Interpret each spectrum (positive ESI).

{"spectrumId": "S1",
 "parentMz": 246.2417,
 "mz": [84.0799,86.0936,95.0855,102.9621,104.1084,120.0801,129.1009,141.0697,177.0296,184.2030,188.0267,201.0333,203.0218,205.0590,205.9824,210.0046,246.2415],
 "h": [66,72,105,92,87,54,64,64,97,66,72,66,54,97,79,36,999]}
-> Tentative composition C14H32NO2+. This scan alone may not settle the call. RT = 5.9 min

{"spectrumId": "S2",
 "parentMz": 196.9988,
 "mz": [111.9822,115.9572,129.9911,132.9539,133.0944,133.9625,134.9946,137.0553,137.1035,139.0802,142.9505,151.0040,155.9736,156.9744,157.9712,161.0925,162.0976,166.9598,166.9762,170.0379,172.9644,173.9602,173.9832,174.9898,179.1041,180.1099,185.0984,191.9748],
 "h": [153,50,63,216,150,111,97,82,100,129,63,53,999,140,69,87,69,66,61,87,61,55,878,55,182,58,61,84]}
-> Reads as inorganic or metal-containing ion. Confidence 0.80. RT = 4.4 min

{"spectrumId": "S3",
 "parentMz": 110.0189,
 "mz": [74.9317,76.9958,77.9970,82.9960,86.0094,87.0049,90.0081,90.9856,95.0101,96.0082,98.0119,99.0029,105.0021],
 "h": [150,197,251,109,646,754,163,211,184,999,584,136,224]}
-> Likely magnesium adduct ion: MgC2H7O2Na+. This scan alone may not settle the call. Confidence 0.80. RT = 4.5 min

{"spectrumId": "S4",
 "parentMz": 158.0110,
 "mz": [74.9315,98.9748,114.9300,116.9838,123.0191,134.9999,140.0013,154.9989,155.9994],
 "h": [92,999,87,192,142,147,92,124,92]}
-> Likely calcium adduct ion: CaC4H8NO3+. Confidence 0.83. RT = 4.6 min

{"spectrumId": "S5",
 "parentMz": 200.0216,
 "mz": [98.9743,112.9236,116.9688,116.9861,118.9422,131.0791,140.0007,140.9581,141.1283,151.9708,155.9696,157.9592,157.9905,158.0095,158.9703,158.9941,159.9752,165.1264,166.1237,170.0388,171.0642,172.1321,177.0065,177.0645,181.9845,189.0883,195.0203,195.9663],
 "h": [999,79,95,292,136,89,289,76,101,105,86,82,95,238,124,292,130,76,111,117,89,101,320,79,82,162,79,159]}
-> Likely calcium adduct ion: CaC6H10NO4+. This scan alone may not settle the call. Confidence 0.94. RT = 4.5 min

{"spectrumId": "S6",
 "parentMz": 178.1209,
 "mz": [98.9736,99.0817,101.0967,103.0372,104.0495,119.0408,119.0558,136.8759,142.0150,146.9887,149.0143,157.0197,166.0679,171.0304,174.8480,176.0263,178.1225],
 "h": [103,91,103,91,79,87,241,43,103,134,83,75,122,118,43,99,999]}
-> Tentative composition C11H16NO+. This scan alone may not settle the call. RT = 4.9 min

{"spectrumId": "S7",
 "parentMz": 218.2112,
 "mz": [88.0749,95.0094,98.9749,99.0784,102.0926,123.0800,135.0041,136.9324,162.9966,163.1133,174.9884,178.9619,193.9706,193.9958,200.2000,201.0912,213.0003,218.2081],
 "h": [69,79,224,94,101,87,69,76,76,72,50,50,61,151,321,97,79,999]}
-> Neutral losses: H2O to 200.2000. RT = 4.8 min

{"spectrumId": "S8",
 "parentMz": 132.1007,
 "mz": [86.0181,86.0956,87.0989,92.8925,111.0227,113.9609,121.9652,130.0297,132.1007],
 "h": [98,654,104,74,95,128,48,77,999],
 "assignment": ["","C5H12N+ (loss of CH2O2)","","","","","","","C6H14NO2+ precursor"]}
-> Tentatively Leucine, CC(C)CC(N)C(=O)O or a related isomer (C6H13NO2, [M+H]+). Class: Carboxylic acids and derivatives. This scan alone may not settle the call. Confidence 0.54. RT = 5.8 min.
Candidates for C6H13NO2 [M+H]+, with the chance of each: Leucine, CC(C)CC(N)C(=O)O: 0.54; Isoleucine, CCC(C)C(N)C(=O)O: 0.05; something else: 0.41

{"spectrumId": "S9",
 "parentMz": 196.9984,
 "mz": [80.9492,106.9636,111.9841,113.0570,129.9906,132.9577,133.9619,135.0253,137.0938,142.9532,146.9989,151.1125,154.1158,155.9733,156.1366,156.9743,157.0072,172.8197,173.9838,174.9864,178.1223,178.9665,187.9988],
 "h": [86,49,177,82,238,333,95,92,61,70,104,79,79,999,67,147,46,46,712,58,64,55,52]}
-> Reads as inorganic or metal-containing ion. Confidence 0.80. RT = 4.8 min

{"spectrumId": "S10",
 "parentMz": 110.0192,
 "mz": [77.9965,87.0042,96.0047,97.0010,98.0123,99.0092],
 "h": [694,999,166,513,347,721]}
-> Likely magnesium adduct ion: MgC2H7O2Na+. Confidence 0.81. RT = 5.7 min

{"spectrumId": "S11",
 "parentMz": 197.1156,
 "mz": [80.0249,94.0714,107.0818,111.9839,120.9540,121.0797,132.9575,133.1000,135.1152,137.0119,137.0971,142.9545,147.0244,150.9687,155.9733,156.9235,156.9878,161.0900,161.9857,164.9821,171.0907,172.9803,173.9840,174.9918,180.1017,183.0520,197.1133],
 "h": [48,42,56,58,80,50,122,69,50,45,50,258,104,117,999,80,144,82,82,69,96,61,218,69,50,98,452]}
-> The ion is C11H17O3+. This scan alone may not settle the call. Much of the strong signal is not assigned to this ion. RT = 4.5 min

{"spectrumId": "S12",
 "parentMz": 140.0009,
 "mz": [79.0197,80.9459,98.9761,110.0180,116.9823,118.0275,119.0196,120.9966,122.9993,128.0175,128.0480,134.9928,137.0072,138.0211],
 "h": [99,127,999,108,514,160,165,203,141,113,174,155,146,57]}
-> Reads as inorganic or metal-containing ion. Confidence 0.80. RT = 4.3 min

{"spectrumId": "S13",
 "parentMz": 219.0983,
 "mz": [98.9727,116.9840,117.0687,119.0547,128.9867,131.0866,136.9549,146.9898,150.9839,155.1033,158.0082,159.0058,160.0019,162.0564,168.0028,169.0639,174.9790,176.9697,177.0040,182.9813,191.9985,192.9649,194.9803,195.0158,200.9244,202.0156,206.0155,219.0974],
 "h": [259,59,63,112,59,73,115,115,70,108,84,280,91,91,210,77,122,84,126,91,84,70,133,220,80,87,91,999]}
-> Tentative composition C11H16NaO3+. This ion alone may not settle the call. Much of the strong signal is not assigned to this ion. RT = 4.4 min

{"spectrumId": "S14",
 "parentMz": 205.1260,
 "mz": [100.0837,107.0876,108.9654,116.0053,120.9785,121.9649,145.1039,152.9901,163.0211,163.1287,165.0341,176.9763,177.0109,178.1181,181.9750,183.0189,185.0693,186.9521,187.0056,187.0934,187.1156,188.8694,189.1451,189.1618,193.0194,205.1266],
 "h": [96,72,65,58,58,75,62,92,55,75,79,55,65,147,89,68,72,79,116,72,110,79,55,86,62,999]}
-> Tentative composition C10H21O2S+. This scan alone may not settle the call. RT = 5.8 min

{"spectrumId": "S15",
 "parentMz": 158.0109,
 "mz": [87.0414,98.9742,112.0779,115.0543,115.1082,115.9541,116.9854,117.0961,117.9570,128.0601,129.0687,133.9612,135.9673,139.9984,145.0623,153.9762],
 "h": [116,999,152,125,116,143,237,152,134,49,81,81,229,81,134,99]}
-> Tentative formulas, best first: C5H5ClN3O+ 0.21. RT = 5.1 min

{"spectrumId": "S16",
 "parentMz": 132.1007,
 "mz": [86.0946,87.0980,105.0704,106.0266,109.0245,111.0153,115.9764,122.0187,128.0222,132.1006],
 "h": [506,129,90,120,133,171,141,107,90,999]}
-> The ion is C6H14NO2+. This scan alone may not settle the call. RT = 5.2 min

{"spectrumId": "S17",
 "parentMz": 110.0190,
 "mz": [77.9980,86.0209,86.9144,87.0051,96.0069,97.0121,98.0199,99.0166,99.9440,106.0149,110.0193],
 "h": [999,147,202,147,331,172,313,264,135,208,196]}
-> Likely magnesium adduct ion: MgC2H7O2Na+. This scan alone may not settle the call. Confidence 0.80. RT = 5.1 min

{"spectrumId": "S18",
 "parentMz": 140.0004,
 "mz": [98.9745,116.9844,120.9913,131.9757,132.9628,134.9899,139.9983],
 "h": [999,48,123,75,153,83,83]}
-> Reads as inorganic or metal-containing ion. This scan alone may not settle the call. Confidence 0.63. RT = 5.1 min

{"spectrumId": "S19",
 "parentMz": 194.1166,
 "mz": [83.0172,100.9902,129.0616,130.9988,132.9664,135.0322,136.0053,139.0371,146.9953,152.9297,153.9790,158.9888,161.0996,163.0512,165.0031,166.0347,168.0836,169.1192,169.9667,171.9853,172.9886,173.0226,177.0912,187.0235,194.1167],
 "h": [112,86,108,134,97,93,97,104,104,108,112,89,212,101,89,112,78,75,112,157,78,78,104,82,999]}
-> Tentative composition C11H16NO2+. This scan alone may not settle the call. Much of the strong signal is not assigned to this ion. RT = 5.2 min

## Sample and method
Instrument: maXis
Run type: blank
Dataset: CalTech murine model autism study
MassIVE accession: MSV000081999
